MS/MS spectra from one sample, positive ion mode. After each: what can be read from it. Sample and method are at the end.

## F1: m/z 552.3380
87.044,11 C4H7O2+
89.060,65 C4H9O2+ (piece *CCOCCO)
91.054,5 C7H7+
93.070,17 C7H9+
95.049,5 C6H7O+ (piece *Oc1ccccc1)
103.054,3
119.049,3
121.065,100 C8H9O+ (piece *CCOc1ccccc1)
131.070,4
133.086,46 C6H13O3+ (piece *CCOCCOCCO)
147.080,8 C10H11O+
149.096,3
165.091,43 C10H13O2+ (piece *CCOCCOc1ccccc1)
177.112,12 C8H17O4+ (piece *CCOCCOCCOCCO)
191.107,2
209.117,15 C12H17O3+ (piece *CCOCCOCCOc1ccccc1)
535.312,6 C26H47O11+ loss of NH3
Call: Likely OCCOCCOCCOCCOCCOCCOCCOCCOCCOCCOc1ccccc1 (C26H46O11, [M+NH4]+). Class: Phenol ethers. tR 7.1 min.
Ranked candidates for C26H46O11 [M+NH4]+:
  OCCOCCOCCOCCOCCOCCOCCOCCOCCOCCOc1ccccc1: 74%
  other: 26%

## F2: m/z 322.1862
95.049,5 C6H7O+
95.086,5 C7H11+
97.065,8 C6H9O+
99.044,7 C5H7O2+
101.060,23 C5H9O2+
107.086,6 C8H11+
112.112,6
113.060,9 C6H9O2+
115.076,17 C6H11O2+
129.018,6 C5H5O4+
154.123,7 C9H16NO+
157.050,100 C7H9O4+
203.091,24 C9H15O5+
259.134,8
276.163,5
287.128,13
287.164,15
289.967,7
304.158,9
304.194,6
305.139,19
305.175,14
Call: Likely formula C14H24O7 ([M+NH4]+, ion C14H28NO7+). tR 7.0 min.

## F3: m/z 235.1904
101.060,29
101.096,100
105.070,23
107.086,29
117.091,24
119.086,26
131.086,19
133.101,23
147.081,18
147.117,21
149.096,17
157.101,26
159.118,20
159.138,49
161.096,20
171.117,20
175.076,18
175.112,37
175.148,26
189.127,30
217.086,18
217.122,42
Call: Likely formula C12H26O4 ([M+H]+, ion C12H27O4+). tR 7.0 min.

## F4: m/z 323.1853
109.065,9 C7H9O+
119.086,10 C9H11+
121.101,10 C9H13+
123.081,10 C8H11O+
125.060,10 C7H9O2+
133.101,10 C10H13+
145.101,10 C11H13+
159.117,11 C12H15+
163.075,10 C10H11O2+
167.071,9 C9H11O3+
191.070,14 C11H11O3+
207.102,16 C12H15O3+
209.081,100 C11H13O4+
245.154,10 C16H21O2+ loss of C2H6O3
247.133,32 C15H19O3+ loss of C3H8O2
249.112,23 C14H17O4+ loss of C4H10O
259.169,10 C17H23O2+ loss of CH2O2 + H2O
265.144,26 C15H21O4+ loss of C3H6O
287.163,19
305.137,9
305.173,31
323.184,89 precursor
Call: Likely formula C18H26O5 ([M+H]+, ion C18H27O5+). tR 7.1 min.

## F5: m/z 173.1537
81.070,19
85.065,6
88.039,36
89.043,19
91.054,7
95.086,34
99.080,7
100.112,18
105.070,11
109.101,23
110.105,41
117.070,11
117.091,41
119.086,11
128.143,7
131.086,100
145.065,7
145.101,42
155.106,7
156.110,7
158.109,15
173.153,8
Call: Likely formula C10H20O2 ([M+H]+, ion C10H21O2+). tR 7.1 min.

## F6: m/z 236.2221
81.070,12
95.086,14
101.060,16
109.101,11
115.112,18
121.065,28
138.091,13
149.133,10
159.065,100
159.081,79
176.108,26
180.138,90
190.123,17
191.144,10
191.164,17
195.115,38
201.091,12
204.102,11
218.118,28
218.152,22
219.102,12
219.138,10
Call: Losses from the precursor: C2H7N to 191.164. tR 7.1 min.

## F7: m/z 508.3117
87.044,9 C4H7O2+
89.060,64 C4H9O2+ (piece *CCOCCO)
91.054,5 C7H7+
93.070,17 C7H9+
95.049,5 C6H7O+ (piece *Oc1ccccc1)
103.054,3
119.049,3
121.065,100 C8H9O+ (piece *CCOc1ccccc1)
131.071,3
133.086,44 C6H13O3+ (piece *CCOCCOCCO)
147.081,8 C10H11O+
149.096,3
165.091,46 C10H13O2+ (piece *CCOCCOc1ccccc1)
177.112,12 C8H17O4+ (piece *CCOCCOCCOCCO)
191.107,2
209.117,17 C12H17O3+ (piece *CCOCCOCCOc1ccccc1)
221.138,2
491.286,9 C24H43O10+ loss of NH3
Call: Likely OCCOCCOCCOCCOCCOCCOCCOCCOCCOc1ccccc1 (C24H42O10, [M+NH4]+). Class: Phenol ethers. tR 7.1 min.
Ranked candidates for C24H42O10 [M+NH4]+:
  OCCOCCOCCOCCOCCOCCOCCOCCOCCOc1ccccc1: 76%
  other: 24%

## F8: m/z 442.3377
81.070,5 C6H9+
87.044,5 C4H7O2+
89.060,25 C4H9O2+
97.065,4
99.044,53 C5H7O2+
99.080,9 C6H11O+
107.086,4
115.075,11 C6H11O2+
117.091,100 C6H13O2+
133.086,14 C6H13O3+
175.133,44 C9H19O3+
177.112,3
233.175,17 C12H25O4+
251.185,6 C12H27O5+
329.175,4
343.191,4
361.164,4
361.201,4
389.199,7
407.169,7
407.208,7
425.311,13 C21H45O8+ loss of NH3
Call: Tentatively PPG (7), CC(O)COC(C)COC(C)COC(C)COC(C)COC(C)COC(C)CO or a related isomer (C21H44O8, [M+NH4]+). tR 7.2 min.

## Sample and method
Source given for the study: environmental samples
Instrument: Q Exactive
Study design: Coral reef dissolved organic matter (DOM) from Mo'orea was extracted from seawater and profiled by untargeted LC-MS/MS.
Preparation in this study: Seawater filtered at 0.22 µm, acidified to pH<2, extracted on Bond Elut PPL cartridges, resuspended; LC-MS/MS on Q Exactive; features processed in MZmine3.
Setting: coral reef, Mo'orea
Material: seawater DOM (PPL extract)
Method: Q Exactive LC-MS/MS, PPL extract
Dataset: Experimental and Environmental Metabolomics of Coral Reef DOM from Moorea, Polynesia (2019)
